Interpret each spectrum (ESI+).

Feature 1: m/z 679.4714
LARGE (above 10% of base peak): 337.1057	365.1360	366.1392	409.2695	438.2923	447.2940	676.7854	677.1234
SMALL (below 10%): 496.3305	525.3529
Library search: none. No formula scored well. RT 11.3 min.

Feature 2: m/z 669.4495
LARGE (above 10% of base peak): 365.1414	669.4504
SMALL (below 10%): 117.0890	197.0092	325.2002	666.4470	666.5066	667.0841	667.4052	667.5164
The ion is C35H67NaO8P+. This ion alone may not settle the call. RT 8.9 min.

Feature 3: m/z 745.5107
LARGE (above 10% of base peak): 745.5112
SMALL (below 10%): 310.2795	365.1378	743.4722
The ion is C38H74NaO12+. This ion alone may not settle the call. RT 8.4 min.

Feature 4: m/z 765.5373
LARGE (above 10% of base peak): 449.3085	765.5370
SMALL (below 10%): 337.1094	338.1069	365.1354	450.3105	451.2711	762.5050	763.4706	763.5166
Best ion formula, uncertain: C42H79NaO8P+. This ion alone may not settle the call. RT 8.0 min.

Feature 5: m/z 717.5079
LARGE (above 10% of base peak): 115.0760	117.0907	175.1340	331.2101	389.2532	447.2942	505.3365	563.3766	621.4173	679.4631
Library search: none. Formula candidates: C39H74O9P+ (score 0.34, explains 100%). RT 9.2 min.

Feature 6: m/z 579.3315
LARGE (above 10% of base peak): 180.9908 [C4H6O6P+]	235.0008	244.9856 [C8H6O7P+]	262.9965	319.0594
SMALL (below 10%): 152.9960 [C3H6O5P+]	199.0020	219.0057	237.0544	263.9999
Likely formula C28H51O10P ([M+H]+, ion C28H52O10P+). A better scan would help confirm this. RT 8.2 min.
Structure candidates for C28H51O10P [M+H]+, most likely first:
  CCCCOC(=O)CC(C(=O)OCCCC)P(=O)(OCCCC)C(CC(=O)OCCCC)C(=O)OCCCC (in silico) 0.13
  not listed 0.87

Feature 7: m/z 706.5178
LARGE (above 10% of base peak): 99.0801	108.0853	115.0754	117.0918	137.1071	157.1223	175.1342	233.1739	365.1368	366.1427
Best ion formula, uncertain: C41H73NO6P+. This ion alone may not settle the call. RT 9.2 min.

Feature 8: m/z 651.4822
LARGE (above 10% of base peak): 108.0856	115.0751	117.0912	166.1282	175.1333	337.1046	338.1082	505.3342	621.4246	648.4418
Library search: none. No formula scored well. RT 11.2 min.

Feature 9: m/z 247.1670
LARGE (above 10% of base peak): 124.0871 [C6H10N3+]	148.0873 [C8H10N3+ (C4H9N3 lost)]	165.1130 [C8H13N4+ (C4H6N2 lost)]
SMALL (below 10%): 107.0577	115.9628	117.9593	125.0903	189.1139 [C10H13N4+ (C2H6N2 lost)]	230.8941	245.1669
Best ion formula, uncertain: C12H19N6+. RT 12.2 min.

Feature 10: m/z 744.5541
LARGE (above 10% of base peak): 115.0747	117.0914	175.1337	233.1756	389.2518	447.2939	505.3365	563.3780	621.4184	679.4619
Best ion formula, uncertain: C41H79NO8P+. A better scan would help confirm this. RT 9.4 min.

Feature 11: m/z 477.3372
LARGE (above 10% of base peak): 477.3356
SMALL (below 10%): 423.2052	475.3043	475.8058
Best ion formula, uncertain: C30H46NaO3+. This ion alone may not settle the call. RT 8.0 min.

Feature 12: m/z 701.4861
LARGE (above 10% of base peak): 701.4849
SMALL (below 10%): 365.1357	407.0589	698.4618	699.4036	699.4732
Best ion formula, uncertain: C36H70NaO11+. A better scan would help confirm this. RT 8.4 min.

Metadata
Organism: Homo sapiens
MS platform: maXis
Preparation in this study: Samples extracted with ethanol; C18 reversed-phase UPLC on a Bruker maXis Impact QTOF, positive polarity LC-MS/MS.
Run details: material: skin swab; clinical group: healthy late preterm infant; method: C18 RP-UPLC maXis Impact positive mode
